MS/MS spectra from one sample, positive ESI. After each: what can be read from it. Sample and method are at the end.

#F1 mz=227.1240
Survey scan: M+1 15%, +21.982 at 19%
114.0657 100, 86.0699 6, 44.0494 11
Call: The ion is C8H15N6O2+. RT = 165 s.
Annotated peaks: m/z 114.0657 C4H8N3O+; m/z 86.0699 C3H8N3+; m/z 44.0494 C2H6N+

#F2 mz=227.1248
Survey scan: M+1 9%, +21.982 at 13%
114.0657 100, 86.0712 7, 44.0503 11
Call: The ion is C8H15N6O2+. RT = 167 s.
Annotated peaks: m/z 114.0657 C4H8N3O+; m/z 86.0712 C3H8N3+; m/z 44.0503 C2H6N+

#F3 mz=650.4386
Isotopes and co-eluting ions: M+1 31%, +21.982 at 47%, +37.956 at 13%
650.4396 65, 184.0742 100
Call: Tentative composition C33H65NO9P+. RT = 159 s

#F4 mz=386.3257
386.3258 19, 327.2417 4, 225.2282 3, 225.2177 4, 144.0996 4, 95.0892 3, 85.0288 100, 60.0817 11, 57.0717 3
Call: Tentative composition C22H44NO4+. This scan alone may not settle the call. RT = 171 s.
Annotated peaks: m/z 386.3258 C22H44NO4+ precursor; m/z 85.0288 C4H5O2+; m/z 60.0817 C3H10N+

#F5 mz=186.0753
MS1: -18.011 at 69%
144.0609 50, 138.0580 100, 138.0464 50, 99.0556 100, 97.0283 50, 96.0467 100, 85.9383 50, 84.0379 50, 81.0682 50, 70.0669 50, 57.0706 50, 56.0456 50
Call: The ion is C8H12NO4+. This scan alone may not settle the call. Much of the strong signal is not assigned to this ion. RT = 162 s

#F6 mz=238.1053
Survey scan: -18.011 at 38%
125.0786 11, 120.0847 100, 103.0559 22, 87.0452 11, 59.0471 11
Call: Tentative composition C12H16NO4+. Much of the strong signal is not assigned to this ion. RT = 163 s

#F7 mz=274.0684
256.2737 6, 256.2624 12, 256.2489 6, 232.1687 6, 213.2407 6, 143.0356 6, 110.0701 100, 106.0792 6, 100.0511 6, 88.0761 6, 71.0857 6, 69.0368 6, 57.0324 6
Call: Tentative composition C9H17KNO6+. Another ion of the same compound would help confirm this. Much of the strong signal is not assigned to this ion. The spectrum may be mixed. RT = 161 s

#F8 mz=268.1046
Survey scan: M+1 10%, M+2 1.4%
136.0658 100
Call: The ion is C10H14N5O4+. This scan alone may not settle the call. Much of the strong signal is not assigned to this ion. RT = 167 s

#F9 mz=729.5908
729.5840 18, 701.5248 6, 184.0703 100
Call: Tentative composition C41H82N2O6P+. This scan alone may not settle the call. RT = 172 s

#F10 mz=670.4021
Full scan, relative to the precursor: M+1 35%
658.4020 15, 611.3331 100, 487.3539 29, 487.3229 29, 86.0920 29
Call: Tentative composition C33H62NNaO9P+. Another ion of the same compound would help confirm this. RT = 160 s.
Annotated peaks: m/z 611.3331 C30H53NaO9P+ (C3H9N lost)

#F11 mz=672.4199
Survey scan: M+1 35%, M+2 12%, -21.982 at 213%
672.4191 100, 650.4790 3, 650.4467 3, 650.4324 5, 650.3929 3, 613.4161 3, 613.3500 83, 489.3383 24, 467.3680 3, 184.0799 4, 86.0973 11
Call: A weak lead: PC 25:1;O, C33H64NO9P, [M+Na]+. This scan alone may not settle the call. RT = 159 s.
Annotated peaks: m/z 672.4191 C33H64NNaO9P+ precursor; m/z 613.3500 C30H55NaO9P+ (C3H9N lost); m/z 184.0799 C5H14NO6+; m/z 86.0973 C5H12N+

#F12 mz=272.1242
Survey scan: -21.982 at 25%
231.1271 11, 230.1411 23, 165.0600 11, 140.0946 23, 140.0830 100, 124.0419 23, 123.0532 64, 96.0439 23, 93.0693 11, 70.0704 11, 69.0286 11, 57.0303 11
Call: Neutral losses: C5H8O4 to 140.0830. RT = 160 s

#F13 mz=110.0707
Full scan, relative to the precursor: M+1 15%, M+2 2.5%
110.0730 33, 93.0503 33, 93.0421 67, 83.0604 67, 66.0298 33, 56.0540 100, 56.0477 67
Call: The ion is C5H8N3+. This scan alone may not settle the call. Much of the strong signal is not assigned to this ion. RT = 161 s

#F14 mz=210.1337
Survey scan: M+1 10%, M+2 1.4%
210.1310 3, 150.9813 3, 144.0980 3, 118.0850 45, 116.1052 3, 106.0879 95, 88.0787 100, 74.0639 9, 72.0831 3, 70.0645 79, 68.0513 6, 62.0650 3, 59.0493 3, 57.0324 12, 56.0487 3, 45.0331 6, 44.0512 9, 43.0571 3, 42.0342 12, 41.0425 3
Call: Tentative composition C8H20NO5+. This scan alone may not settle the call. Much of the strong signal is not assigned to this ion. RT = 160 s

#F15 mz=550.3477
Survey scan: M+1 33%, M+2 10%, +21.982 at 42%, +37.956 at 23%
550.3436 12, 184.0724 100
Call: The ion is C27H53NO8P+. Likely class: Glycerophospholipids. This scan alone may not settle the call. RT = 164 s.
Annotated peaks: m/z 550.3436 C27H53NO8P+ precursor; m/z 184.0724 C5H15NO4P+
Structure candidates for C27H53NO8P [M+H]+, most likely first: CCCCCCCCC=CCCCCCCCC(=O)OC(COC=O)COP(=O)(O)OCC[N+](C)(C)C 0.06; CCCCCCCCC=CCCCCCCCC(=O)OCC(COP(=O)(O)OCC[N+](C)(C)C)OC=O 0.06; something else 0.88

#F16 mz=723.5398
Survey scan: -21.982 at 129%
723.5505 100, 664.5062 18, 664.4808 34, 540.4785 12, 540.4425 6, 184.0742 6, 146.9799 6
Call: Likely the lipid SM 34:2;O2 (C39H77N2O6P, [M+Na]+). This scan alone may not settle the call. RT = 163 s

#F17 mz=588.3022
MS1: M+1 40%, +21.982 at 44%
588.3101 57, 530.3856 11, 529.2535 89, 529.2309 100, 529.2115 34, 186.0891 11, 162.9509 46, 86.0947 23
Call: Tentative composition C27H52KNO8P+. Another ion of the same compound would help confirm this. RT = 164 s.
Annotated peaks: m/z 588.3101 C27H52KNO8P+ precursor; m/z 529.2309 C24H43KO8P+ (C3H9N lost)

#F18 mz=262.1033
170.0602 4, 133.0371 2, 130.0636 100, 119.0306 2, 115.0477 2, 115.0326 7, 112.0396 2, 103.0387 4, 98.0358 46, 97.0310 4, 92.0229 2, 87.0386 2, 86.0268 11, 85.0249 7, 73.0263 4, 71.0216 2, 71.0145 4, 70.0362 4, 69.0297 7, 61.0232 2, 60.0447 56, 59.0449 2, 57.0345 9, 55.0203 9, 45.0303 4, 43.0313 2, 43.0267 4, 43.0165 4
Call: C9H16N3O6+; most likely C9H15N3O6 as [M+H]+. No structure assigned. RT = 172 s

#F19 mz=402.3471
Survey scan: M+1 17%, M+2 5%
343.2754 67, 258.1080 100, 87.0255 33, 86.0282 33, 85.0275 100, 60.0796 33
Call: Tentative composition C23H46NO4+. The selected precursor is its M+2 isotope peak. RT = 161 s

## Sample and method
Organism: Homo sapiens
Mass spectrometer: ABI Sciex 6600 TripleTOF
Run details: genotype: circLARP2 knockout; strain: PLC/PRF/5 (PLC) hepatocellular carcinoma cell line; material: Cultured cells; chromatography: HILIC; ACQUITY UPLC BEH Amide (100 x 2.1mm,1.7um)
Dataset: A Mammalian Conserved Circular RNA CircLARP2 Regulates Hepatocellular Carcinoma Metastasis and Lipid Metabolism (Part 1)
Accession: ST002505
